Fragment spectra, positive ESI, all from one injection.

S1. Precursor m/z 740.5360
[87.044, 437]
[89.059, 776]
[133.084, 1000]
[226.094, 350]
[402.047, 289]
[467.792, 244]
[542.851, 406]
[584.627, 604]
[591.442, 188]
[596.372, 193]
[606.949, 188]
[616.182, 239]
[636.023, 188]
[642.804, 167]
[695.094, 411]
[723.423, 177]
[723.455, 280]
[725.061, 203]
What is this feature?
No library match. No confident formula. Retention time: 3.5 min.

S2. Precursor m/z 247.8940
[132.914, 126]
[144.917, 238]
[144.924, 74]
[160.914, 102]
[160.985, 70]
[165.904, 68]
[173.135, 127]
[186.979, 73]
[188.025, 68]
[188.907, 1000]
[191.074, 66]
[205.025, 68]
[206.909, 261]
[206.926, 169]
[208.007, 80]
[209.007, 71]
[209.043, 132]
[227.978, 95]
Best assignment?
Likely inorganic or metal-containing ion. Confidence 0.65. Retention time: 3.5 min.

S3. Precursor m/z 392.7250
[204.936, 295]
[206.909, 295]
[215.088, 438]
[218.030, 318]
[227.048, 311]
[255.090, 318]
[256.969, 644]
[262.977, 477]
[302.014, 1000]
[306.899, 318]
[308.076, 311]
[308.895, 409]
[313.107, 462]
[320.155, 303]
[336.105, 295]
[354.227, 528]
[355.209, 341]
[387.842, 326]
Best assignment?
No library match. No confident formula. Retention time: 3.5 min.

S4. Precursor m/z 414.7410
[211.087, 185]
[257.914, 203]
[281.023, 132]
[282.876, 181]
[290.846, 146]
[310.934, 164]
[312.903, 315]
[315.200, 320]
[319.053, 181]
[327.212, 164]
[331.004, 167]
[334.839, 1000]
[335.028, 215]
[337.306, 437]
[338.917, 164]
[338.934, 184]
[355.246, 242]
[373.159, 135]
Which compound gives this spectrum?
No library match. No confident formula. Retention time: 3.6 min.

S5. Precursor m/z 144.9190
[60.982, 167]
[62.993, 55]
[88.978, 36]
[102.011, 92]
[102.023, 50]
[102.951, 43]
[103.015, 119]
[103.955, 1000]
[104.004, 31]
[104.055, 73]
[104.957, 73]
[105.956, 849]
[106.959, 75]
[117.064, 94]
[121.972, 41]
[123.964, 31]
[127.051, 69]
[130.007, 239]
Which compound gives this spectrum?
Likely inorganic or metal-containing ion. Confidence 0.80. Retention time: 3.9 min.

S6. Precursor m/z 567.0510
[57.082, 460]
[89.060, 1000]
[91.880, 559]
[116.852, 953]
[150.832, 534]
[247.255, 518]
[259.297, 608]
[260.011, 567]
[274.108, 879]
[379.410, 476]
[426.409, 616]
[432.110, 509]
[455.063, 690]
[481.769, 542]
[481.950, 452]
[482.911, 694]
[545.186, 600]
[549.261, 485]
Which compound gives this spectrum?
Tentative composition C24H29Br2N2O4+. Some main peaks are unassigned, so the spectrum may be mixed. Retention time: 4.0 min.

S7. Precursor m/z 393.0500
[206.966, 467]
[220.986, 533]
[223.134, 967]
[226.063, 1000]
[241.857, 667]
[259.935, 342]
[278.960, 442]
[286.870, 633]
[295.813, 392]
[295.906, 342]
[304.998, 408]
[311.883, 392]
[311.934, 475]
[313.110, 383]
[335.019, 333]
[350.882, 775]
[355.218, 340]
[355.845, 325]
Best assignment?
Likely inorganic or metal-containing ion. Confidence 0.65. Retention time: 4.0 min.

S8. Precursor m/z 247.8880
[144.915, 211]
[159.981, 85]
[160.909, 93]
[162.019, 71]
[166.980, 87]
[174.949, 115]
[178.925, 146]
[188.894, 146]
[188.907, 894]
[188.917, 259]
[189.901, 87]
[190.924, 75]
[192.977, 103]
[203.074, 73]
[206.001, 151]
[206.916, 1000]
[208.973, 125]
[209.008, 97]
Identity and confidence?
Likely inorganic or metal-containing ion. Confidence 0.65. Retention time: 4.1 min.

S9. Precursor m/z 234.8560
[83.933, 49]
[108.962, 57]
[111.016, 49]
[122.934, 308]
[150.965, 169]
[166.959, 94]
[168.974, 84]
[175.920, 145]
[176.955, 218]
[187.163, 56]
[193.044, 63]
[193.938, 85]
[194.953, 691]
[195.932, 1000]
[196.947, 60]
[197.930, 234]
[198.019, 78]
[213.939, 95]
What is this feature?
Likely inorganic or metal-containing ion. Confidence 0.65. Retention time: 4.2 min.

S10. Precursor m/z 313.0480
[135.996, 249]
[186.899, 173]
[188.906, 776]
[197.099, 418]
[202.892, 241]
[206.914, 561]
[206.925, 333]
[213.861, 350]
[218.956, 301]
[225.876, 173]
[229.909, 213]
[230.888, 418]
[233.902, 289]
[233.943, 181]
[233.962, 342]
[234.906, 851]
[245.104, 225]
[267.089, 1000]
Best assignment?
Likely inorganic or metal-containing ion. Confidence 0.65. Retention time: 4.2 min.

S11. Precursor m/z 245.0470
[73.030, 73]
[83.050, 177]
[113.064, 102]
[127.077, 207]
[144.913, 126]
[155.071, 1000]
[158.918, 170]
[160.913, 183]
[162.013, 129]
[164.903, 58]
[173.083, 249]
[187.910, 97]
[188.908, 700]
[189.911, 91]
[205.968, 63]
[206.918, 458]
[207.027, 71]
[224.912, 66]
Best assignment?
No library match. No confident formula. Retention time: 4.2 min.

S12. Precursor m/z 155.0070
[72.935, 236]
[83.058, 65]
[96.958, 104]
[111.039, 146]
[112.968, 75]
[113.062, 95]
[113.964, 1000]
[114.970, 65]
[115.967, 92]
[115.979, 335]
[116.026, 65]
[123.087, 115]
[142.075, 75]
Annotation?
Likely inorganic or metal-containing ion. Confidence 0.65. Retention time: 4.3 min.

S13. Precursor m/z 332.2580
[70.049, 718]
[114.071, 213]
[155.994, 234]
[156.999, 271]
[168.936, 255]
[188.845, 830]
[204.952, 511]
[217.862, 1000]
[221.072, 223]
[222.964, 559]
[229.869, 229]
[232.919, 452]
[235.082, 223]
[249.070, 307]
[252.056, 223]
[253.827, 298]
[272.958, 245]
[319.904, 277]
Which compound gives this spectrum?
Tentative composition C21H34NO2+. A better scan would help confirm this. Retention time: 4.7 min.

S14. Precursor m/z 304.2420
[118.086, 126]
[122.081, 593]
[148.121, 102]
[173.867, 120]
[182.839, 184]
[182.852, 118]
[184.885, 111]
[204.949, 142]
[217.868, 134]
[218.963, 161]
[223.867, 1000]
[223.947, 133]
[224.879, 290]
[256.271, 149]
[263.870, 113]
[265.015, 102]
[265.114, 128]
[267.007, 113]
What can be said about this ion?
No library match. No confident formula. Retention time: 4.7 min.

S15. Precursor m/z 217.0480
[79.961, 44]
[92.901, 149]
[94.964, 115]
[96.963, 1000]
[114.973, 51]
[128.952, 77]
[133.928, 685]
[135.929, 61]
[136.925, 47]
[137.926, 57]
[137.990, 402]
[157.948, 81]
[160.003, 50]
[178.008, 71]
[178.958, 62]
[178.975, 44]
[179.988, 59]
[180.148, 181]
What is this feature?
Likely inorganic or metal-containing ion. Confidence 0.80. Retention time: 4.8 min.

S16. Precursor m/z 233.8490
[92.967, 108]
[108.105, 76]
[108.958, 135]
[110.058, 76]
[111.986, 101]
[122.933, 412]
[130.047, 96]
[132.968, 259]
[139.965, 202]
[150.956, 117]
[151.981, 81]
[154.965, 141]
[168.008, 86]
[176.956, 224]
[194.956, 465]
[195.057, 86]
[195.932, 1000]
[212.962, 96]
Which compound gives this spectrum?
Tentative composition C4BrCl2NNa+. Some main peaks are unassigned, so the spectrum may be mixed. Retention time: 4.9 min.

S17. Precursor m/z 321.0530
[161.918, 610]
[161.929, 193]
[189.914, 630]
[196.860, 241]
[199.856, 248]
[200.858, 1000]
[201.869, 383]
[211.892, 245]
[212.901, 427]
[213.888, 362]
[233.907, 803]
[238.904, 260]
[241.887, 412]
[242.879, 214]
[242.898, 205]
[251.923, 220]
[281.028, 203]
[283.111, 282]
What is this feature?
Likely inorganic or metal-containing ion. Confidence 0.65. Retention time: 5.0 min.

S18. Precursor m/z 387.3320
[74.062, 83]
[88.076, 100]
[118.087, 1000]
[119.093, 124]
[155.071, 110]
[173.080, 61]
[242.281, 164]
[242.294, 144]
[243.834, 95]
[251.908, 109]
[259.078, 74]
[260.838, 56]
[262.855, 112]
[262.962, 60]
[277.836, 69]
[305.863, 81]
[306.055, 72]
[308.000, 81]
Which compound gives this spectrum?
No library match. No confident formula. Retention time: 5.0 min.

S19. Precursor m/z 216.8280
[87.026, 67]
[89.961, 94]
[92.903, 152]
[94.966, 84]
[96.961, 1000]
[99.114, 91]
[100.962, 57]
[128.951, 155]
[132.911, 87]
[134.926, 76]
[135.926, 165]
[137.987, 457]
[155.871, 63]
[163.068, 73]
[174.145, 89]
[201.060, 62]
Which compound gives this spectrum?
Likely inorganic or metal-containing ion. Confidence 0.65. Retention time: 5.1 min.

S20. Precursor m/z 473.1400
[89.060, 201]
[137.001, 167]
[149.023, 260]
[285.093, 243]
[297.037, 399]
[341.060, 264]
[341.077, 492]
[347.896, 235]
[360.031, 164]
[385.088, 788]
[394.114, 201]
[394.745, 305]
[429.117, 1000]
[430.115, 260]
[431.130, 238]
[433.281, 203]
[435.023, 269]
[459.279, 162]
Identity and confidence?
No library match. No confident formula. Losses from the precursor: C2H2O to 431.130. Retention time: 5.1 min.

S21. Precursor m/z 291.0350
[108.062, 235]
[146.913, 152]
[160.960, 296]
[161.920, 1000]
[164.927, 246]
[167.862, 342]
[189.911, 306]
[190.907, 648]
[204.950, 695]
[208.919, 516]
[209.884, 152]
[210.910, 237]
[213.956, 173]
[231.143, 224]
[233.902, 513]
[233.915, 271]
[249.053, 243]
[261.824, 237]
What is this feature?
Likely inorganic or metal-containing ion. Confidence 0.65. Retention time: 5.2 min.

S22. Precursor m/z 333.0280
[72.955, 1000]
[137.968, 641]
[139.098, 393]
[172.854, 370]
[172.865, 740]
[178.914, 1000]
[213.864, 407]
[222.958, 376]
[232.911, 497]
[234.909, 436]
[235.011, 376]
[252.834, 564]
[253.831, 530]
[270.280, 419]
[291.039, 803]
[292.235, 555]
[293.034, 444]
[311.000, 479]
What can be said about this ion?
Likely inorganic or metal-containing ion. Confidence 0.65. Retention time: 5.2 min.

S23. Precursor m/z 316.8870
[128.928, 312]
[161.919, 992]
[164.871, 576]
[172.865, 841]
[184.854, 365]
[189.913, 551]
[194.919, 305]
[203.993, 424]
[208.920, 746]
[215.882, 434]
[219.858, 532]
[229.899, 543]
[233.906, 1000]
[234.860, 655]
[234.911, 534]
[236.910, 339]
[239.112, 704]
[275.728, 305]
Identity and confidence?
Likely inorganic or metal-containing ion. Confidence 0.65. Retention time: 5.3 min.

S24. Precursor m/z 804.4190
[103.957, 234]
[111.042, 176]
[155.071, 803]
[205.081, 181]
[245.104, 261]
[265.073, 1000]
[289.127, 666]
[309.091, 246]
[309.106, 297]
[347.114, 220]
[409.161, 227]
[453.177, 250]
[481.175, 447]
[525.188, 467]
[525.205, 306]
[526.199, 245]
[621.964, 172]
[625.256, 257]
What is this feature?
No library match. No confident formula. Retention time: 5.4 min.

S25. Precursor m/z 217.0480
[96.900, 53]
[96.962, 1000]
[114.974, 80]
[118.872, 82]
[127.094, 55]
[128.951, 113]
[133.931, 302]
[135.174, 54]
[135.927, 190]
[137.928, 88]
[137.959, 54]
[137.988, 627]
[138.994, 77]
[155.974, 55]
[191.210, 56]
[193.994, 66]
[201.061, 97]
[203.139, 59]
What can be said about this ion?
Likely inorganic or metal-containing ion. A better scan would help confirm this. Confidence 0.78. Retention time: 5.4 min.

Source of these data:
Instrument: Xevo TQ MS
Study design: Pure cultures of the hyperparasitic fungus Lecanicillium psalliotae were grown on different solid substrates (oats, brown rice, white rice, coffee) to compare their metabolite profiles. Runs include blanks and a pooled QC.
Sample: run type: blank
Study: L psaliote H35 pure compared on three substrates
MassIVE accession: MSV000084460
